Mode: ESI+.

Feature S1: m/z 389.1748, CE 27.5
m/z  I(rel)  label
65.0395  4  C5H5+
91.0550  4  C7H7+
93.0341  4
105.0705  4  C8H9+
107.0861  8  C8H11+
121.0287  4
131.0130  6
133.1015  8  C10H13+
147.0441  5  C9H7O2+
149.0235  90  C8H5O3+
163.0390  11  C9H7O3+
167.0341  100  C8H7O4+
189.0546  4
269.0812  62  C16H13O4+ loss of C9H12
269.1162  9
283.0977  3
389.1749  10  C25H25O4+ (precursor)
Tentative composition C25H25O4+.

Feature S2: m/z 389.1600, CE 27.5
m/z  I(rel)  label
55.0188  43  C3H3O+
65.0395  12  C5H5+
85.0291  9  C4H5O2+
103.0548  17  C8H7+
107.0496  9  C7H7O+
129.0702  11  C10H9+
131.0494  22  C9H7O+
137.0599  42  C8H9O2+
149.0600  11  C9H9O2+
157.0656  9  C11H9O+
163.0757  9  C10H11O2+
167.0707  24  C9H11O3+
175.0754  18  C11H11O2+
177.0549  42  C10H9O3+
181.0498  100  C9H9O4+
189.0915  13  C12H13O2+
209.0811  61  C11H13O4+ loss of C10H12O3
217.0865  9  C13H13O3+ loss of C8H12O4
219.1015  13  C13H15O3+ loss of C8H10O4
277.0860  9  C18H13O3+ loss of C3H12O4
371.1507  14
389.1603  42  C21H25O7+ (precursor)
Likely formula C21H24O7 ([M+H]+, ion C21H25O7+). Likely class: Furanoid lignans.
Candidates for C21H24O7 [M+H]+, with the chance of each: Medioresil, COc1cc(C2OCC3C(c4cc(OC)c(O)c(OC)c4)OCC23)ccc1O 0.12 | COc1cc(CC2COCC2C(=O)c2cc(OC)c(O)c(OC)c2)ccc1O (in silico) 0.11 | other 0.77

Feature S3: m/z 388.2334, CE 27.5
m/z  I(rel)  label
55.0187  19  C3H3O+
69.0344  57  C4H5O+
69.9433  32
81.0707  15  C6H9+
85.0291  20  C4H5O2+
86.0971  19
91.0550  16  C7H7+
103.0545  14  C8H7+
105.0705  18  C8H9+
107.0862  18  C8H11+
125.0964  28  C8H13O+
137.0600  74  C8H9O2+
138.0633  26
139.0387  31  C7H7O3+
167.0706  22  C9H11O3+
173.1330  15  C13H17+
177.0547  17  C10H9O3+
181.0501  41  C9H9O4+
191.1432  81  C13H19O+ loss of C6H15NO6
209.0807  28  C11H13O4+ loss of C8H21NO3
209.1536  100  C13H21O2+ loss of C6H13NO5
358.1375  14
Tentative composition C19H34NO7+.

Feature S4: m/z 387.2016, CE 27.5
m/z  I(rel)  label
69.0343  47  C4H5O+
81.0342  23  C5H5O+
81.0706  29  C6H9+
85.0291  80  C4H5O2+
95.0861  16  C7H11+
97.0290  37  C5H5O2+
99.0446  100  C5H7O2+
109.0289  16  C6H5O2+
109.1015  15  C8H13+
121.1017  17  C9H13+
127.0392  26  C6H7O3+
127.1121  28  C8H15O+
137.0599  29  C8H9O2+
139.0390  20  C7H7O3+
145.0497  15  C6H9O4+
149.0961  33  C10H13O+
151.0390  30  C8H7O3+
165.1279  18  C11H17O+
207.1381  34  C13H19O2+ loss of C6H12O6
219.1023  19
225.1491  47  C13H21O3+ loss of C6H10O5
387.1997  19  C19H31O8+ (precursor)
Likely formula C19H30O8 ([M+H]+, ion C19H31O8+).

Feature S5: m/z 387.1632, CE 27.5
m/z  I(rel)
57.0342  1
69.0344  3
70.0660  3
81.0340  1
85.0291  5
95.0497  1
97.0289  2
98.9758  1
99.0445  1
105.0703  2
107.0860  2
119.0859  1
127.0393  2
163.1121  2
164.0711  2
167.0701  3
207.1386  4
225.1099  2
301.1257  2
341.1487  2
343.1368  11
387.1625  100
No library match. No confident formula. Precursor loses C6H10O5 to 225.1099. Small ions: 163.1121 C11H15O+, 127.0393 C6H7O3+, 119.0859 C9H11+, 107.0860 C8H11+, 105.0703 C8H9+, 99.0445 C5H7O2+, 97.0289 C5H5O2+, 95.0497 C6H7O+, 81.0340 C5H5O+.

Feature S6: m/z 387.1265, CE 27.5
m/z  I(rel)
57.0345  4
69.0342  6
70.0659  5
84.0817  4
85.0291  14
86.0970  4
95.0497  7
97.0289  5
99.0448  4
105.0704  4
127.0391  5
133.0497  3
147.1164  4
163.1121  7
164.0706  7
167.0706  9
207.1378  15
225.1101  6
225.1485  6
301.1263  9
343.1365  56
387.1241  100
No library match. Tentative formulas, best first: C15H24NaO10+ 0.32; C21H23O5S+ 0.30. Precursor loses CO2 to 343.1365, C3H2O3 to 301.1263. Small ions: 167.0706 C9H11O3+, 163.1121 C11H15O+, 133.0497 C5H9O4+, 127.0391 C6H7O3+, 105.0704 C8H9+, 97.0289 C5H5O2+, 95.0497 C6H7O+, 86.0970 C5H12N+.

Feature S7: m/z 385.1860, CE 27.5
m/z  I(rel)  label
69.0344  10  C4H5O+
81.0342  12  C5H5O+
83.0501  11  C5H7O+
85.0291  67  C4H5O2+
91.0550  12  C7H7+
93.0706  18  C7H9+
95.0498  13  C6H7O+
105.0704  13  C8H9+
107.0862  23  C8H11+
109.1017  11  C8H13+
119.0859  33  C9H11+
121.1016  31  C9H13+
135.0806  11  C9H11O+
137.0963  42  C9H13O+
145.0496  14  C6H9O4+
147.0809  12  C10H11O+
187.1123  11  C13H15O+ loss of C6H14O7
193.1226  10  C12H17O2+ loss of C7H12O6
205.1227  38  C13H17O2+ loss of C6H12O6
223.1332  100  C13H19O3+ loss of C6H10O5
289.1451  12
385.1865  24  C19H29O8+ (precursor)
Likely formula C19H28O8 ([M+H]+, ion C19H29O8+).

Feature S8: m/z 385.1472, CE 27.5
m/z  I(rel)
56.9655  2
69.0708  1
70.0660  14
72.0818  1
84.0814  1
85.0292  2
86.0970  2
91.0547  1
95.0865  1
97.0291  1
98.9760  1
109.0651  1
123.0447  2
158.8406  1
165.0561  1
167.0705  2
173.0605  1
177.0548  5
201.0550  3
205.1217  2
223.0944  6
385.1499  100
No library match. No confident formula. Precursor loses C6H10O5 to 223.0944. Small ions: 167.0705 C9H11O3+, 109.0651 C7H9O+, 91.0547 C7H7+, 86.0970 C5H12N+, 84.0814 C5H10N+.

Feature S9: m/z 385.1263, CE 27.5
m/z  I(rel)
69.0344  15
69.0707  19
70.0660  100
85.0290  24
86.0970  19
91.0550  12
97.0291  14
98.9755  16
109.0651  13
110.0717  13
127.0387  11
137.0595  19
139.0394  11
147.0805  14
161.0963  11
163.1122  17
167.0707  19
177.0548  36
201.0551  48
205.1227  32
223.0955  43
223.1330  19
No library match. No confident formula. Small ions: 167.0707 C9H11O3+, 163.1122 C11H15O+, 139.0394 C7H7O3+, 110.0717 C5H8N3+, 109.0651 C7H9O+, 86.0970 C5H12N+, 85.0290 C4H5O2+.

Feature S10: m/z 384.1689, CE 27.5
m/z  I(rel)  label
55.0552  46  C4H7+
69.0344  5  C4H5O+
69.8974  5
83.0863  100  C6H11+
85.0291  17  C4H5O2+
86.9905  5  C3H3OS+
97.0292  5  C5H5O2+
101.0967  19  C6H13O+
105.0010  9  C3H5O2S+
136.0619  5
205.0895  66  C9H17O3S+ loss of C6H13NO5
222.1161  50  C9H20NO3S+ loss of C6H10O5
Likely formula C15H29NO8S ([M+H]+, ion C15H30NO8S+).
Candidates for C15H29NO8S [M+H]+, with the chance of each: NC(CSCCCCCCOC1OC(CO)C(O)C(O)C1O)C(=O)O (in silico) 0.18 | other 0.82

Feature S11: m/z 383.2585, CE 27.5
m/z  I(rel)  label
67.0552  43  C5H7+
79.0550  29  C6H7+
81.0706  40  C6H9+
91.0549  47  C7H7+
93.0705  100  C7H9+
95.0497  28  C6H7O+
95.0861  41  C7H11+
105.0704  76  C8H9+
107.0860  38  C8H11+
109.1017  33  C8H13+
119.0859  49  C9H11+
121.1015  41  C9H13+
123.0809  27  C8H11O+
133.1012  29  C10H13+
145.1013  38  C11H13+
151.0756  38  C9H11O2+
157.1014  43  C12H13+
165.0913  28  C10H13O2+
195.0289  35
203.1435  26  C14H19O+ loss of C11H16O2
221.1538  67  C14H21O2+ loss of C11H14O
383.2578  69  C25H35O3+ (precursor)
Likely formula C25H34O3 ([M+H]+, ion C25H35O3+).
Candidates for C25H34O3 [M+H]+, with the chance of each: 5,6-epoxy-3-hydroxy-5,6-dihydro-12'-apo-beta-caroten-12'-al, CC(C=O)=CC=CC=C(C)C=CC=C(C)C=CC12OC1(C)CC(O)CC2(C)C 0.25 | CC(C=O)=CC=CC=C(C)C=CC=C(C)C=C=C1C(C)(C)CC(O)CC1(C)O 0.04 | CC(C=CC=C(C)C=CC1=C(C)C(=O)C(O)CC1(C)C)=CC=CC=C(C)CO (in silico) 0.03 | other 0.68

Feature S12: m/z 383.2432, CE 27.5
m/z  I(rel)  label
55.0552  25  C4H7+
67.0551  31  C5H7+
69.0707  23  C5H9+
71.0500  24  C4H7O+
79.0549  28  C6H7+
81.0706  68  C6H9+
85.0290  23  C4H5O2+
91.0548  29  C7H7+
93.0705  45  C7H9+
95.0862  36  C7H11+
105.0703  44  C8H9+
107.0860  47  C8H11+
109.1017  42  C8H13+
119.0858  36  C9H11+
121.1015  30  C9H13+
133.1014  33  C10H13+
135.1168  28  C10H15+
145.1011  21  C11H13+
147.1170  25  C11H15+
159.1171  30  C12H15+
305.0804  27
351.0867  100
Likely formula C21H34O6 ([M+H]+, ion C21H35O6+). Likely class: Prenol lipids.

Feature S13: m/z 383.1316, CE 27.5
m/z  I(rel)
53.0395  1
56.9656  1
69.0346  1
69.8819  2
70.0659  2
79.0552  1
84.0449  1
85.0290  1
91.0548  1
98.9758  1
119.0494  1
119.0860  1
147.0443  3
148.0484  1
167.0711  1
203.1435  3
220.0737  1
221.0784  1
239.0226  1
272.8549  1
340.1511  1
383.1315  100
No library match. No confident formula. Precursor loses C6H10O5 to 221.0784. Small ions: 119.0860 C9H11+, 91.0548 C7H7+, 85.0290 C4H5O2+, 84.0449 C4H6NO+.

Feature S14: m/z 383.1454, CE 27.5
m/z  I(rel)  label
81.0343  22  C5H5O+
85.0291  46  C4H5O2+
130.0654  100  C9H8N+
132.0447  32  C8H6NO+
144.0809  37  C10H10N+
145.0763  34  C9H9N2+
146.0606  34  C9H8NO+
157.0762  42  C10H9N2+
158.0603  85  C10H8NO+
169.0762  26  C11H9N2+
172.0759  22  C11H10NO+
175.0869  86  C10H11N2O+
183.0919  25  C12H11N2+
185.0707  32  C11H9N2O+ loss of C6H14O7
203.0819  42  C11H11N2O2+ loss of C6H12O6
217.0965  22
221.0919  76  C11H13N2O3+ loss of C6H10O5
231.0767  24  C12H11N2O3+ loss of C5H12O5
299.1027  60  C16H15N2O4+ loss of CH8O4
329.1123  22
347.1242  95  C17H19N2O6+ loss of 2 H2O
365.1351  53  C17H21N2O7+ loss of H2O
Likely formula C17H22N2O8 ([M+H]+, ion C17H23N2O8+).

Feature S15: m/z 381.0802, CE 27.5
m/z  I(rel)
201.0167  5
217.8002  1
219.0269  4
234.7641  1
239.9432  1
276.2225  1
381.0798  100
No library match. Tentative formulas, best first: C15H18NaO10+ 0.09. Precursor loses C6H10O5 to 219.0269, C6H12O6 to 201.0167.

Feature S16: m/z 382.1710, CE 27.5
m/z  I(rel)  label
57.0708  5  C4H9+
69.0707  4  C5H9+
70.0297  4
70.0773  8
72.0452  9  C3H6NO+
85.0290  3
85.0654  6  C5H9O+
90.0556  62  C3H8NO2+
95.0499  6  C6H7O+
98.0243  12  C4H4NO2+
98.9760  4
103.0761  5  C5H11O2+
116.0344  8  C4H6NO3+
119.0497  5  C8H7O+
124.0763  11  C7H10NO+
142.0863  6  C7H12NO2+
147.0440  11  C9H7O2+
184.0972  11  C9H14NO3+ loss of C6H14O7
202.1075  24  C9H16NO4+ loss of C6H12O6
220.1182  100  C9H18NO5+ loss of C6H10O5
[M+H]+ of C15H27NO10; a weak lead is CC(C)(COC1OC(CO)C(O)C(O)C1O)C(O)C(=O)NCCC(=O)O or something close to it.
Candidates for C15H27NO10 [M+H]+, with the chance of each: CC(C)(COC1OC(CO)C(O)C(O)C1O)C(O)C(=O)NCCC(=O)O 0.23 | other 0.77

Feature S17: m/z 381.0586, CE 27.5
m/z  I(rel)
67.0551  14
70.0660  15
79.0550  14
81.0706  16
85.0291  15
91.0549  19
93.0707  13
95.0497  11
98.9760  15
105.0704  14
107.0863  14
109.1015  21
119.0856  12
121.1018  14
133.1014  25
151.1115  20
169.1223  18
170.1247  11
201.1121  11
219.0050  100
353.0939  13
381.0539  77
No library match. No confident formula. Precursor loses C6H10O5 to 219.0050. Small ions: 169.1223 C10H17O2+, 133.1014 C10H13+, 121.1018 C9H13+, 119.0856 C9H11+, 109.1015 C8H13+, 105.0704 C8H9+, 95.0497 C6H7O+.

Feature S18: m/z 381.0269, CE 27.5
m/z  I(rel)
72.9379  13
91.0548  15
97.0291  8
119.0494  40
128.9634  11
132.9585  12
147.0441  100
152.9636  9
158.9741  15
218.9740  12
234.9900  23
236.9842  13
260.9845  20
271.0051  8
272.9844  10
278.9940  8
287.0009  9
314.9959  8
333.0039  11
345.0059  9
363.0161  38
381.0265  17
Likely metal adduct ion.

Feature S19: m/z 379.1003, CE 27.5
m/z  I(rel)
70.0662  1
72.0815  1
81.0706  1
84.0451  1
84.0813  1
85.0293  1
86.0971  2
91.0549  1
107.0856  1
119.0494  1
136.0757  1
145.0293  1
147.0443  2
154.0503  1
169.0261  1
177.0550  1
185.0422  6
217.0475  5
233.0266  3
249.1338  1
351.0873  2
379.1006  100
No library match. No confident formula. Precursor loses C6H10O5 to 217.0475. Small ions: 154.0503 C7H8NO3+, 136.0757 C8H10NO+, 107.0856 C8H11+, 84.0813 C5H10N+.

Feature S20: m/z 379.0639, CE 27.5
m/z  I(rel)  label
91.0549  12  C7H7+
119.0496  22  C8H7O+
147.0442  58  C9H7O2+
169.0262  30  C9H6NaO2+
233.0270  100  C6H10NaO8+ loss of C9H6O2
379.0632  40  C15H16NaO10+ (precursor)
Tentatively Coumaroyl + C6H9O8, O=C(C=Cc1ccc(O)cc1)OC(C(=O)O)C(O)C(O)C(O)C(=O)O (C15H16O10, [M+Na]+).
Candidates for C15H16O10 [M+Na]+, with the chance of each: Coumaroyl + C6H9O8, O=C(C=Cc1ccc(O)cc1)OC(C(=O)O)C(O)C(O)C(O)C(=O)O 0.66 | other 0.34

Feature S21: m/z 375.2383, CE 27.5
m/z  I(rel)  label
67.0552  37  C5H7+
69.0706  32  C5H9+
81.0706  28  C6H9+
85.0290  20  C4H5O2+
91.0549  73  C7H7+
93.0705  36  C7H9+
95.0862  59  C7H11+
105.0705  21  C8H9+
107.0861  29  C8H11+
109.1016  33  C8H13+
119.0859  83  C9H11+
121.1015  56  C9H13+
137.0598  23  C8H9O2+
137.0963  78  C9H13O+
139.0391  100  C7H7O3+
151.0392  23  C8H7O3+
163.0394  17  C9H7O3+
177.1642  83  C13H21+ loss of C6H14O7
195.1748  25  C13H23O+ loss of C6H12O6
201.1121  55  C10H17O4+ loss of C9H18O3
213.1850  27  C13H25O2+ loss of C6H10O5
357.1327  16
Tentative composition C19H35O7+.
Candidates for C19H34O7 [M+H]+, with the chance of each: CC1=C(CCC(C)OC2OC(CO)C(O)C(O)C2O)C(C)(C)CC(O)C1 0.14 | CC(CCC1C(C)CC(=O)CC1(C)C)OC1OC(CO)C(O)C(O)C1O 0.09 | Tsangane L 3-glucoside, CC1=C(CCC(C)O)C(C)(C)CC(OC2OC(CO)C(O)C(O)C2O)C1 0.05 | other 0.72

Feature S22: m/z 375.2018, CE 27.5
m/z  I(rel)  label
55.0187  7  C3H3O+
55.0552  15  C4H7+
67.0552  10  C5H7+
69.0343  14  C4H5O+
71.0500  12  C4H7O+
81.0707  15  C6H9+
83.0860  10  C6H11+
85.0291  30  C4H5O2+
93.0705  9  C7H9+
95.0860  9  C7H11+
97.0291  12  C5H5O2+
97.0655  24  C6H9O+
97.1018  15  C7H13+
107.0860  12  C8H11+
109.1016  8  C8H13+
121.1016  10  C9H13+
125.0963  12  C8H13O+
127.0392  8  C6H7O3+
137.0599  13  C8H9O2+
177.1640  12  C13H21+ loss of C5H10O8
195.1377  13  C12H19O2+ loss of C6H12O6
213.1486  100  C12H21O3+ loss of C6H10O5
Likely formula C18H30O8 ([M+H]+, ion C18H31O8+).

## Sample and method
Organism listed for the study: Rhynchosia volubilis
Acquired on: Q Exactive
Project: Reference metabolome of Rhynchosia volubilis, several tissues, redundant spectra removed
